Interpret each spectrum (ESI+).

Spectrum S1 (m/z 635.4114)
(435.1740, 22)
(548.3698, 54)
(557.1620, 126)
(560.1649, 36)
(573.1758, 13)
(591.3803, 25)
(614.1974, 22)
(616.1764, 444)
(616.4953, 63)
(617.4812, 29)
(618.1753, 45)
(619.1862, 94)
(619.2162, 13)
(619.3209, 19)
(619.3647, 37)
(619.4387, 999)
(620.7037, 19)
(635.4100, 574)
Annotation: Tentative composition C31H64KO10+. Another ion of the same compound would help confirm this. Some main peaks are unassigned, so the spectrum may be mixed. Retention time: 122 s.

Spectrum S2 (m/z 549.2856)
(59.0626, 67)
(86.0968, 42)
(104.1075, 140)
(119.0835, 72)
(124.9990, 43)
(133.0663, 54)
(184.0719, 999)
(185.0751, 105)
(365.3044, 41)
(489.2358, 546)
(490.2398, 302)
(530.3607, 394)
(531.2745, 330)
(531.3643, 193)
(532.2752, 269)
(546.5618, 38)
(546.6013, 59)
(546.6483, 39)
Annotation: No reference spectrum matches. Formula: undetermined. Mass differences fit H2O to 531.2745. By mass alone: 104.1075 C5H14NO+. Retention time: 123 s.

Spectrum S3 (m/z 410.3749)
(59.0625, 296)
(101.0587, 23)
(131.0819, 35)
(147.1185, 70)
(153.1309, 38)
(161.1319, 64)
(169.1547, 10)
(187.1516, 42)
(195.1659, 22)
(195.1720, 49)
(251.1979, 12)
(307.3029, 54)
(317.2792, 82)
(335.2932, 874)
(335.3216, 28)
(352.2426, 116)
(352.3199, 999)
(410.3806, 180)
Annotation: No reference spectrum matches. Formula candidates: C24H48N3O2+ (53% of fragment height). Retention time: 128 s.

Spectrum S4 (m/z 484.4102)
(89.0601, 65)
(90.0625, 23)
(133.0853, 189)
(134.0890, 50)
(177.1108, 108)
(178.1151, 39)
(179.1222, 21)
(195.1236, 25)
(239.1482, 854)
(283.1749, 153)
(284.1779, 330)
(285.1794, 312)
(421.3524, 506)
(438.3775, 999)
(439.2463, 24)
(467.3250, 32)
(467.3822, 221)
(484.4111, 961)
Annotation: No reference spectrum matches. Formula: undetermined. Mass differences fit NH3 to 467.3822. By mass alone: 89.0601 C4H9O2+. Retention time: 128 s.

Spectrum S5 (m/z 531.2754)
(91.0552, 10)
(117.0696, 15)
(119.0851, 628) "C9H11+"
(133.0643, 114) "C9H9O+"
(135.0800, 12)
(235.1474, 27) "C18H19+"
(237.1649, 13)
(243.1001, 22)
(261.1128, 9)
(263.1267, 49) "C15H19O4+"
(279.1216, 9)
(307.1173, 38) "C16H19O6+"
(397.2002, 74) "C24H29O5+ (loss of C9H10O)"
(411.1785, 70) "C24H27O6+ (loss of C9H12)"
(472.2927, 8)
(487.3597, 488)
(529.5769, 12)
(531.2734, 999) "precursor"
Annotation: Tentative composition C33H39O6+. Another ion of the same compound would help confirm this. Confidence 0.78. Retention time: 129 s.

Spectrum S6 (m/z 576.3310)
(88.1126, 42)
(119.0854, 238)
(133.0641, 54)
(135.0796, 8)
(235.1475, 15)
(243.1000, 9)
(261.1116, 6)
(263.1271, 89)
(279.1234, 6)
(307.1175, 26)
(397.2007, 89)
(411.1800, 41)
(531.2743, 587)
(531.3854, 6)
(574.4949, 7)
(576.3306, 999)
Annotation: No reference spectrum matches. Formula candidates: C28H51NO9P+ (95% of fragment height). Mass differences fit C2H7N to 531.2743. By mass alone: 119.0854 C9H11+, 88.1126 C5H14N+. Retention time: 129 s.

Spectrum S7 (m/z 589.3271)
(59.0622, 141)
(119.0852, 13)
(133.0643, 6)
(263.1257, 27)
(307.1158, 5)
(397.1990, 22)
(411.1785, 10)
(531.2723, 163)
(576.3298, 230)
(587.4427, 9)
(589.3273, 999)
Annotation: Tentative composition C35H45N2O6+. Another ion of the same compound would help confirm this. Retention time: 130 s.

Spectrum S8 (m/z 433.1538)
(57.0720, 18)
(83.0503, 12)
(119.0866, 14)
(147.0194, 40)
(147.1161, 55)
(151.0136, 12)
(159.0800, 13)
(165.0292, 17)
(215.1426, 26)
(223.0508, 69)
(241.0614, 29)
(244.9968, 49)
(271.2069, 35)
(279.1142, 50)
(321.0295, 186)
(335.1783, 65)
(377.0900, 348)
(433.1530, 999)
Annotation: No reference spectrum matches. Formula candidates: C21H26N2O6P+ (92% of fragment height). Mass differences fit C4H8 to 377.0900, H3PO4 to 335.1783. Retention time: 130 s.

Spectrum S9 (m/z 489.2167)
(117.0095, 12)
(147.0197, 138) "C5H8O3P+"
(165.0306, 77) "C5H10O4P+"
(175.0152, 40) "C6H8O4P+"
(177.1111, 14)
(239.1513, 12)
(241.0612, 35)
(254.9806, 13)
(283.1754, 196)
(321.0288, 439) "C11H15O7P2+ (loss of C12H24)"
(377.0912, 999) "C15H23O7P2+ (loss of C8H16)"
(433.1540, 464) "C19H31O7P2+ (loss of C4H8)"
(437.1475, 17)
(465.3795, 69)
(482.3603, 15)
(482.4054, 297)
(489.2160, 579) "precursor"
Annotation: Tentative composition C23H39O7P2+. Another ion of the same compound would help confirm this. Confidence 0.79. Retention time: 131 s.

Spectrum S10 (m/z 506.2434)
(147.0200, 78) "C5H8O3P+"
(165.0305, 29)
(175.0148, 19)
(241.0618, 20)
(321.0295, 346) "C11H15O7P2+ (loss of C12H27N)"
(377.0926, 999) "C15H23O7P2+ (loss of C8H19N)"
(433.1550, 498) "C19H31O7P2+ (loss of C4H11N)"
(489.2180, 983) "C23H39O7P2+ (loss of NH3)"
(506.2438, 174) "precursor"
Annotation: Ion C23H42NO7P2+, likely [M+NH4]+ of C23H38O7P2; structure open. Confidence 0.81. Retention time: 131 s.
Ranked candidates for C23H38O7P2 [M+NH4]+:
- CC(C)(C)c1cc(C(C)(C)C)c(OP2OCC3(CO2)COP(=O)(O)OC3)c(C(C)(C)C)c1 (in silico), p=0.18
- other, p=0.82

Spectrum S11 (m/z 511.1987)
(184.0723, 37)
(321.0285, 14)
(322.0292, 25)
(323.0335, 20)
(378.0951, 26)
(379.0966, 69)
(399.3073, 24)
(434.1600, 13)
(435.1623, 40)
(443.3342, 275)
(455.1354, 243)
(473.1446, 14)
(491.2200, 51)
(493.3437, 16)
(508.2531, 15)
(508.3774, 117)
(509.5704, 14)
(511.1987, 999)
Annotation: Tentative composition C23H38NaO7P2+. Another ion of the same compound would help confirm this. Retention time: 134 s.

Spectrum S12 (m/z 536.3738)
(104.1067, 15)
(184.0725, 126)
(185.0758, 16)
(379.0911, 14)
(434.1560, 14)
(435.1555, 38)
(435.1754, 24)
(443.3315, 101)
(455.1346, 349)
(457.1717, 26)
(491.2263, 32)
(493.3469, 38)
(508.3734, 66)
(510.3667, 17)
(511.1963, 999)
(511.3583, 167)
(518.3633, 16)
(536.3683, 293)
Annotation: Composition C27H55NO7P+; not identified further. Some main peaks are unassigned, so the spectrum may be mixed. Retention time: 134 s.

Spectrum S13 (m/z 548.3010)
(119.0857, 349) "C9H11+"
(133.0643, 74) "C9H9O+"
(135.0801, 11)
(235.1474, 17)
(243.1017, 13)
(263.1274, 101) "C15H19O4+"
(307.1170, 36)
(397.2013, 104) "C24H29O5+ (loss of C9H13NO)"
(411.1797, 53) "C24H27O6+ (loss of C9H15N)"
(511.1983, 18)
(531.2745, 999) "C33H39O6+ (loss of NH3)"
(536.3727, 13)
(548.3018, 161) "precursor"
Annotation: Ion C33H42NO6+, likely [M+NH4]+ of C33H38O6; structure open. Confidence 0.90. Retention time: 134 s.

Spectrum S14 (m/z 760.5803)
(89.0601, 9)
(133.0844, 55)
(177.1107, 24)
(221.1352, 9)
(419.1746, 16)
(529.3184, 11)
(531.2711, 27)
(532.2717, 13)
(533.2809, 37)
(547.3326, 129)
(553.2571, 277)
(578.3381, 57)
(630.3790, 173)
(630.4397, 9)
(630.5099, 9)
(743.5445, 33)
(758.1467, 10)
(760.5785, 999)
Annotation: Tentative composition C38H82NO13+. A better scan would help confirm this. Retention time: 135 s.

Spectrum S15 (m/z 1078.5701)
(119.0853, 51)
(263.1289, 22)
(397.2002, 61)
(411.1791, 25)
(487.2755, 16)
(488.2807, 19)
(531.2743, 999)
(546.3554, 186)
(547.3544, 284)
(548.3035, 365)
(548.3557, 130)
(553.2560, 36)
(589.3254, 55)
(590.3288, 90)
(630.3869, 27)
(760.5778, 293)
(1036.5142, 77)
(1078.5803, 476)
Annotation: Tentative composition C66H80NO12+. Another ion of the same compound would help confirm this. Some main peaks are unassigned, so the spectrum may be mixed. Retention time: 135 s.

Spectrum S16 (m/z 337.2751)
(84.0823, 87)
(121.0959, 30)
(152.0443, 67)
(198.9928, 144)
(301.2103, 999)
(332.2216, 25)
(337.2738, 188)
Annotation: Tentative composition C21H37O3+. A better scan would help confirm this. Some main peaks are unassigned, so the spectrum may be mixed. Retention time: 136 s.

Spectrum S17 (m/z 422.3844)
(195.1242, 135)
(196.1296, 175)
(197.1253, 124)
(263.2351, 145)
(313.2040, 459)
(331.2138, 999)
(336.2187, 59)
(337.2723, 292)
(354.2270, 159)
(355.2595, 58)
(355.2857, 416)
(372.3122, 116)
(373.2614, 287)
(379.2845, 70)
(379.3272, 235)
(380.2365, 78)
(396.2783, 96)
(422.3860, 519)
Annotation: Tentative composition C23H52NO5+. This spectrum alone may not be enough to confirm it. Some main peaks are unassigned, so the spectrum may be mixed. Retention time: 136 s.

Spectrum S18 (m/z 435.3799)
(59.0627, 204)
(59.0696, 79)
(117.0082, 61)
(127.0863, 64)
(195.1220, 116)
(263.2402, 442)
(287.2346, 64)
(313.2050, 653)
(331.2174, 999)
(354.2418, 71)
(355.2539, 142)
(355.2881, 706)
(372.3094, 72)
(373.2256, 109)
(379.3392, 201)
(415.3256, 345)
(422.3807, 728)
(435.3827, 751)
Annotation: Composition C23H51N2O5+; not identified further. Another ion of the same compound would help confirm this. Some main peaks are unassigned, so the spectrum may be mixed. Retention time: 136 s.

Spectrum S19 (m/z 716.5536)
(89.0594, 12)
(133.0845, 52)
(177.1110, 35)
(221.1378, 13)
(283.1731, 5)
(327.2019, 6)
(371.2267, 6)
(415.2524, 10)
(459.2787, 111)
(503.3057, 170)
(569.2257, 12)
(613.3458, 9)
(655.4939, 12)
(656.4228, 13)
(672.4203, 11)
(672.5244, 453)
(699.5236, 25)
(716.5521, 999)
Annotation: Tentative composition C36H78NO12+. Retention time: 137 s.

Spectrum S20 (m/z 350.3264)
(57.0717, 11)
(89.0603, 177)
(107.0716, 14)
(133.0857, 72)
(133.1013, 10)
(151.0960, 999) "C6H15O4+ (loss of C13H29N)"
(333.3005, 155) "C19H41O4+ (loss of NH3)"
(350.3247, 107) "precursor"
Annotation: [M+NH4]+ of C19H40O4; a weak lead is 2-[2-(2-tridecoxyethoxy)ethoxy]ethanol, CCCCCCCCCCCCCOCCOCCOCCO or something close to it. Class: Organooxygen compounds. Confidence 0.51. Retention time: 138 s.
Ranked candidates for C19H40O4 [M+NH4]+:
- 2-[2-(2-tridecoxyethoxy)ethoxy]ethanol, CCCCCCCCCCCCCOCCOCCOCCO, p=0.51
- other, p=0.49

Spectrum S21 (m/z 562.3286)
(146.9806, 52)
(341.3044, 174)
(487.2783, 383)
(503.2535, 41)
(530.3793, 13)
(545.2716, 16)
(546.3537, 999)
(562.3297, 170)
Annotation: Tentative composition C26H54KNO7P+. Another ion of the same compound would help confirm this. Some main peaks are unassigned, so the spectrum may be mixed. Retention time: 139 s.

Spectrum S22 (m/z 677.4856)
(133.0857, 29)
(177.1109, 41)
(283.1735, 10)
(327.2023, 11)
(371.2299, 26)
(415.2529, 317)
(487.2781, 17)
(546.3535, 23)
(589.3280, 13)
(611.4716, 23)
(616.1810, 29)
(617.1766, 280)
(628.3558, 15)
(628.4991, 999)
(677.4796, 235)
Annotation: Tentative composition C34H70NaO11+. Another ion of the same compound would help confirm this. Some main peaks are unassigned, so the spectrum may be mixed. Retention time: 140 s.

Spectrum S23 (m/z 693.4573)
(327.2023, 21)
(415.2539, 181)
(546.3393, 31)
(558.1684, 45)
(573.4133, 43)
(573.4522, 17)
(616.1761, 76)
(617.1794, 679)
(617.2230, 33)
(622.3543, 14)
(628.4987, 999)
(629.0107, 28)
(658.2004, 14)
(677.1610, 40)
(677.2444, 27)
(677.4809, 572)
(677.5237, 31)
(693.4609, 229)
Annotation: Tentative composition C34H70KO11+. Another ion of the same compound would help confirm this. Some main peaks are unassigned, so the spectrum may be mixed. Retention time: 140 s.

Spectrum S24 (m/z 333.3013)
(57.0719, 101)
(71.0842, 75) "C5H11+"
(89.0583, 515)
(133.0815, 205)
(149.0580, 353)
(150.0597, 123)
(151.0960, 999) "C6H15O4+ (loss of C13H26)"
(151.1119, 315) "C10H15O+ (loss of C9H26O3)"
(188.0938, 183)
(224.0630, 67)
(226.0512, 67)
(240.1005, 69)
(250.0683, 141)
(275.9490, 222)
(291.1689, 152)
(316.1402, 79)
(333.3036, 81) "precursor"
Annotation: Ion C19H41O4+, likely [M+H]+ of C19H40O4; structure open. Confidence 0.75. Retention time: 141 s.
Ranked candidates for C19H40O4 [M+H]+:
- 2-[2-(2-tridecoxyethoxy)ethoxy]ethanol, CCCCCCCCCCCCCOCCOCCOCCO, p=0.39
- 1-[2-[2-(2-pentoxyethoxy)ethoxy]ethoxy]octane, CCCCCCCCOCCOCCOCCOCCCCC, p=0.04
- 2-[2-(2-tridecan-6-yloxyethoxy)ethoxy]ethanol, CCCCCCCC(CCCCC)OCCOCCOCCO, p=0.04
- 2-[2-(2-tridecan-2-yloxyethoxy)ethoxy]ethanol, CCCCCCCCCCCC(C)OCCOCCOCCO, p=0.03
- 2-[2-[2-(2-pentyloctoxy)ethoxy]ethoxy]ethanol, CCCCCCC(CCCCC)COCCOCCOCCO, p=0.03
- other, p=0.47

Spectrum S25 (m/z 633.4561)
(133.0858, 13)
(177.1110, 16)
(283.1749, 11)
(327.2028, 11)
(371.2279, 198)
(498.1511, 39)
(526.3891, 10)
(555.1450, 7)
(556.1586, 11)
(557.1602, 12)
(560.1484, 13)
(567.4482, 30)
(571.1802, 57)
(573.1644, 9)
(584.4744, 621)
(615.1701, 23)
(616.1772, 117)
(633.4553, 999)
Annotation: Tentative composition C32H66NaO10+. Another ion of the same compound would help confirm this. Retention time: 143 s.

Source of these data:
Species: Mus musculus
Time: 10 months
Material: plasma
Treatment: maternal Mediterranean diet plus BPA
Data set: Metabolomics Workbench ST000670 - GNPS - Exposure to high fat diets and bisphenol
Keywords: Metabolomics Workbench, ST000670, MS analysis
